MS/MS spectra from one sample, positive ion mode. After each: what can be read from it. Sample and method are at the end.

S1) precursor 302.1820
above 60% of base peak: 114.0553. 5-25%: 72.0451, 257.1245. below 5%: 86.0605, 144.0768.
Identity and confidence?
Precursor loses C2H7N to 257.1245. By mass alone: 72.0451 C3H6NO+. Elutes at 3.4 min.

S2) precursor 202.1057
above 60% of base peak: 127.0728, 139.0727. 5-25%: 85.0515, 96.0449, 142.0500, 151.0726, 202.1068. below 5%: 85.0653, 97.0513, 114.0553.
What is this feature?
By mass alone: 142.0500 C6H8NO3+. Elutes at 6.8 min.

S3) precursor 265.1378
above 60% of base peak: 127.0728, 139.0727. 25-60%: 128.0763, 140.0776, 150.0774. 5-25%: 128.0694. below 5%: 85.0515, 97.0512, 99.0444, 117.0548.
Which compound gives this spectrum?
Ion C7H13N12+, likely [M+H]+ of C7H12N12; structure open. Estimated probability 0.89. Elutes at 7.1 min.
Possible structures for C7H12N12 [M+H]+ (probability): Nc1nc(N)nc(NCNc2nc(N)nc(N)n2)n1 0.61; other 0.39

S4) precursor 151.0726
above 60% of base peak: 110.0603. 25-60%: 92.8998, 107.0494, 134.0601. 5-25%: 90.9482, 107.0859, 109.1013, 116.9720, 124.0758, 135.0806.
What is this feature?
By mass alone: 110.0603 C6H8NO+, 107.0494 C7H7O+. Elutes at 7.1 min.

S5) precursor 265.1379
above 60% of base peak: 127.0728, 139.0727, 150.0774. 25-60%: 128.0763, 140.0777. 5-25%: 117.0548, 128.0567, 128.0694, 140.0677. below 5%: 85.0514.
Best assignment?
Ion C7H13N12+, likely [M+H]+ of C7H12N12; structure open. Estimated probability 0.89. Elutes at 7.2 min.
Possible structures for C7H12N12 [M+H]+ (probability): Nc1nc(N)nc(NCNc2nc(N)nc(N)n2)n1 0.61; other 0.39

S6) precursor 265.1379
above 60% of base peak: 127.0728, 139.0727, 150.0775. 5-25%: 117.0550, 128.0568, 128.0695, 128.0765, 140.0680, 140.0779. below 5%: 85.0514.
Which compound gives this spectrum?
Ion C7H13N12+, likely [M+H]+ of C7H12N12; structure open. Estimated probability 0.89. Elutes at 7.2 min.
Possible structures for C7H12N12 [M+H]+ (probability): Nc1nc(N)nc(NCNc2nc(N)nc(N)n2)n1 0.61; other 0.39

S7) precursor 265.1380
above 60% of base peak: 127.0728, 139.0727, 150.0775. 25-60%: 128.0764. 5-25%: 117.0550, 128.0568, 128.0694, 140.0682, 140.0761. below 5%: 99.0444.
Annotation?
Ion C7H13N12+, likely [M+H]+ of C7H12N12; structure open. Estimated probability 0.89. Elutes at 7.2 min.
Possible structures for C7H12N12 [M+H]+ (probability): Nc1nc(N)nc(NCNc2nc(N)nc(N)n2)n1 0.61; other 0.39

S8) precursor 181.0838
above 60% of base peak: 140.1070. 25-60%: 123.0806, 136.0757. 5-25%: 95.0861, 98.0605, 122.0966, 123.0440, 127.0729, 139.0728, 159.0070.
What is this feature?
Precursor loses C2H2O to 139.0728. Best ion formula, uncertain: C8H14NaO3+. This spectrum alone may not be enough to confirm it. Some main peaks are unassigned, so the spectrum may be mixed. Elutes at 7.5 min.

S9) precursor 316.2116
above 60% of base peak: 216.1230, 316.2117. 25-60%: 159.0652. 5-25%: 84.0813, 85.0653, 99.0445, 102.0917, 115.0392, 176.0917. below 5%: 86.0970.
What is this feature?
Assigned ions: 216.1230 C10H18NO4+, 159.0652 C7H11O4+. [M+H]+ of C16H29NO5; best candidate, uncertain: COC(=O)CCC(=O)OCCN1C(C)(C)CC(O)CC1(C)C. Estimated probability 0.66. Elutes at 7.5 min.
Possible structures for C16H29NO5 [M+H]+ (probability): COC(=O)CCC(=O)OCCN1C(C)(C)CC(O)CC1(C)C 0.66; C=C(CC(=O)OC)OOCCN1C(C)(C)CC(O)CC1(C)C 0.06; COC(=O)CCC(=O)OCCN1C(C)(C)CCC(O)C1(C)C 0.03; other 0.25

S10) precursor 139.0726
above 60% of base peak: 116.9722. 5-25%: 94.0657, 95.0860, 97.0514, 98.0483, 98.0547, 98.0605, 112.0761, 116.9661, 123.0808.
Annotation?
By mass alone: 98.0605 C5H8NO+, 97.0514 C3H5N4+, 94.0657 C6H8N+. Elutes at 7.7 min.

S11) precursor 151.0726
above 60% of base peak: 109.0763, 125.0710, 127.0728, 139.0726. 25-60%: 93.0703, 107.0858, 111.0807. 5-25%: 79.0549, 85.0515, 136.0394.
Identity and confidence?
By mass alone: 111.0807 C7H11O+, 109.0763 C6H9N2+. Elutes at 7.8 min.

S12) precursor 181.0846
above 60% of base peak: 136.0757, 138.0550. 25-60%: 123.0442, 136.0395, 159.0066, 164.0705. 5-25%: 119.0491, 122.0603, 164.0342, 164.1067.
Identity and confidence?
By mass alone: 138.0550 C7H8NO2+, 136.0757 C8H10NO+, 123.0442 C7H7O2+. Commonly read as 136.0757 (tyrosine immonium), though other structures fit. Elutes at 7.8 min.

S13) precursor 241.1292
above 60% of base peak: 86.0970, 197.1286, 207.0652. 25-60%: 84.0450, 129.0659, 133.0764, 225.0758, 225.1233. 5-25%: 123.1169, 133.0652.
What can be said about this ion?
Peaks explained: 133.0764 C8H9N2+, 129.0659 C5H9N2O2+, 86.0970 C5H12N+, 84.0450 C4H6NO+. Best ion formula, uncertain: C10H17N4O3+. Estimated probability 0.61. Elutes at 7.8 min.

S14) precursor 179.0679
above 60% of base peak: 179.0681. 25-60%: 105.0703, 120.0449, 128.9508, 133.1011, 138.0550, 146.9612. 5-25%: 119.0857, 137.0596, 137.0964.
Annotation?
Best ion formula, uncertain: C8H12NaO3+. This spectrum alone may not be enough to confirm it. Elutes at 8.0 min.

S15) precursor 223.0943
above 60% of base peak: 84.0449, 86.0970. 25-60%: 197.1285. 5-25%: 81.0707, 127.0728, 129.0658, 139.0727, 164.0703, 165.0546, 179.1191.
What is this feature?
By mass alone: 129.0658 C5H9N2O2+, 86.0970 C5H12N+, 84.0449 C4H6NO+. Commonly read as 86.0970 (leucine or isoleucine immonium), 84.0449 (glutamate or glutamine fragment), though other structures fit. Elutes at 8.2 min.

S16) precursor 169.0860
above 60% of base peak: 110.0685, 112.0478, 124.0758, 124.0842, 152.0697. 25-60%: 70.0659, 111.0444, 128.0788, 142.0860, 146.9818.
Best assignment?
By mass alone: 124.0758 C7H10NO+, 111.0444 C6H7O2+. Elutes at 8.4 min.

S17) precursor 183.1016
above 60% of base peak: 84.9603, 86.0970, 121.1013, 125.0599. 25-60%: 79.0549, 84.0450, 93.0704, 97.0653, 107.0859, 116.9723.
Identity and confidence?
By mass alone: 125.0599 C7H9O2+, 121.1013 C9H13+, 97.0653 C6H9O+. Elutes at 8.5 min.

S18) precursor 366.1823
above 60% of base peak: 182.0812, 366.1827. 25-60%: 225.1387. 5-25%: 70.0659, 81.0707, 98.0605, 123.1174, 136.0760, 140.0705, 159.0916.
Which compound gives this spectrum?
By mass alone: 159.0916 C10H11N2+, 98.0605 C5H8NO+, 81.0707 C6H9+. Commonly read as 159.0916 (tryptophan immonium), though other structures fit. Formula candidates: C21H24N3O3+, score 0.31. Elutes at 8.6 min.

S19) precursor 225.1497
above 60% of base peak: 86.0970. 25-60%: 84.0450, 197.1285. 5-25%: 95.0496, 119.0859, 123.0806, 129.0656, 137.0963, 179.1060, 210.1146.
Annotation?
By mass alone: 137.0963 C9H13O+, 119.0859 C9H11+, 86.0970 C5H12N+. Commonly read as 86.0970 (leucine or isoleucine immonium), though other structures fit. Elutes at 8.7 min.

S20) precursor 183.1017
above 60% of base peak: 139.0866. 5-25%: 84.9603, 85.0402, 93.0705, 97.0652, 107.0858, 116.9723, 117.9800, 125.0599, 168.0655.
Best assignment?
Fragments: 125.0599 C7H9O2+, 107.0858 C8H11+, 97.0652 C6H9O+. Ion C10H15O3+, likely [M+H]+ of C10H14O3; structure open. Some main peaks are unassigned, so the spectrum may be mixed. Elutes at 8.7 min.

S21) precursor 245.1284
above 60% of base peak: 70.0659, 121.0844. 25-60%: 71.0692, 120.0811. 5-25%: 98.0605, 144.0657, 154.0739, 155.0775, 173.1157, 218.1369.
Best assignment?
Fragment formulas: 120.0811 C8H10N+, 70.0659 C4H8N+. Likely cyclo(L-Phe-D-Pro), O=C1NC(Cc2ccccc2)C(=O)N2CCCC12 or a close isomer (C14H16N2O2, [M+H]+). Class: Carboxylic acids and derivatives. Estimated probability 0.86. Elutes at 8.7 min.
Possible structures for C14H16N2O2 [M+H]+ (probability): cyclo(L-Phe-D-Pro), O=C1NC(Cc2ccccc2)C(=O)N2CCCC12 0.86; other 0.14

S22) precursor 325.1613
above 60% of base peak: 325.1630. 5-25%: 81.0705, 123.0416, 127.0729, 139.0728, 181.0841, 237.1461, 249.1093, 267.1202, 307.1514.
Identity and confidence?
Precursor loses H2O to 307.1514. By mass alone: 81.0705 C6H9+. Elutes at 8.7 min.

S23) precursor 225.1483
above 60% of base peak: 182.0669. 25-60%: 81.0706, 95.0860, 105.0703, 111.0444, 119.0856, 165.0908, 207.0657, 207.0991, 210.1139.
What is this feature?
By mass alone: 119.0856 C9H11+, 111.0444 C6H7O2+, 95.0860 C7H11+. Elutes at 8.8 min.

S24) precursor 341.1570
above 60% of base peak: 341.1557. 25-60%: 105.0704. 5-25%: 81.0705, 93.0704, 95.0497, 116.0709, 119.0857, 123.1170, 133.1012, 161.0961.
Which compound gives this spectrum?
By mass alone: 105.0704 C8H9+, 95.0497 C6H7O+, 81.0705 C6H9+. Elutes at 8.8 min.

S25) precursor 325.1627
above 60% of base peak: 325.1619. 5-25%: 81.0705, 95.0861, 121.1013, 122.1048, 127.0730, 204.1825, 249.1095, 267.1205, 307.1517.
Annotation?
By mass alone: 121.1013 C9H13+, 95.0861 C7H11+, 81.0705 C6H9+. Elutes at 8.9 min.

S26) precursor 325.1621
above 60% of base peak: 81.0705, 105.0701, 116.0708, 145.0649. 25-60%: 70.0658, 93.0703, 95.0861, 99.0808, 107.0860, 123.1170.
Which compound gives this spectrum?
By mass alone: 116.0708 C5H10NO2+, 105.0701 C8H9+, 81.0705 C6H9+. Elutes at 9.0 min.

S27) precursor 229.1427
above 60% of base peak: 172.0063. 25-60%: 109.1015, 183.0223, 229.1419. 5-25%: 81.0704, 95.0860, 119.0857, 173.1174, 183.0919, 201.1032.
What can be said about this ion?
By mass alone: 173.1174 C9H17O3+, 109.1015 C8H13+, 81.0704 C6H9+. Elutes at 9.0 min.

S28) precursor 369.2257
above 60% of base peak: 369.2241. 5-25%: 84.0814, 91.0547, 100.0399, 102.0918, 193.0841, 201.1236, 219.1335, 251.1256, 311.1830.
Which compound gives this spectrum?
By mass alone: 102.0918 C5H12NO+, 91.0547 C7H7+, 84.0814 C5H10N+. Commonly read as 91.0547 (benzyl or tropylium), 84.0814 (lysine or pipecolate immonium), though other structures fit. Elutes at 9.1 min.

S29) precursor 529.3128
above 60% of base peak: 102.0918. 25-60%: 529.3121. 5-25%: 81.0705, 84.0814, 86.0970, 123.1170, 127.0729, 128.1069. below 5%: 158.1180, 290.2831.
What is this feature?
By mass alone: 123.1170 C9H15+, 102.0918 C5H12NO+, 81.0705 C6H9+. Elutes at 9.1 min.

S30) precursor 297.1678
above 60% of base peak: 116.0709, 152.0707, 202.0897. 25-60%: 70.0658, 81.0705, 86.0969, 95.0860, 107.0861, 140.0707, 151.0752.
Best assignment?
By mass alone: 116.0709 C5H10NO2+, 86.0969 C5H12N+, 70.0658 C4H8N+. Commonly read as 86.0969 (leucine or isoleucine immonium), 70.0658 (proline immonium), though other structures fit. Elutes at 9.2 min.

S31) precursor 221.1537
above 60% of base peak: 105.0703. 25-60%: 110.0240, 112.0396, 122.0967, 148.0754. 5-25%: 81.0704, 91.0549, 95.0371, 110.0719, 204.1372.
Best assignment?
Peaks explained: 105.0703 C8H9+, 91.0549 C7H7+, 81.0704 C6H9+. Ion C14H21O2+, likely [M+H]+ of C14H20O2; structure open. Some main peaks are unassigned, so the spectrum may be mixed. Elutes at 9.2 min.

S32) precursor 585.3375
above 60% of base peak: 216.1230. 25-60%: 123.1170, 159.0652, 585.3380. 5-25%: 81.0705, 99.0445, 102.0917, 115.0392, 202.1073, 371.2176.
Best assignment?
Peaks explained: 216.1230 C10H18NO4+, 159.0652 C7H11O4+, 123.1170 C9H15+. Best ion formula, uncertain: C29H49N2O10+. Estimated probability 0.58. Elutes at 9.3 min.

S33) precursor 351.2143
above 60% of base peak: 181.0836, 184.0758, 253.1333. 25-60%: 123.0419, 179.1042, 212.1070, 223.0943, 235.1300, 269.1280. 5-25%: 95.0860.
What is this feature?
By mass alone: 95.0860 C7H11+. Elutes at 9.8 min.

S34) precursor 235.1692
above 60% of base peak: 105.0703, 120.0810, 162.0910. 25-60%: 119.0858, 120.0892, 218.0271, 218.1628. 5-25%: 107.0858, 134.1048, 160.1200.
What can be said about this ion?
By mass alone: 119.0858 C9H11+, 107.0858 C8H11+, 105.0703 C8H9+. Elutes at 9.8 min.

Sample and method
Study organism: Streptomyces
Mass spectrometer: Q Exactive
Extract: methanol
Dataset: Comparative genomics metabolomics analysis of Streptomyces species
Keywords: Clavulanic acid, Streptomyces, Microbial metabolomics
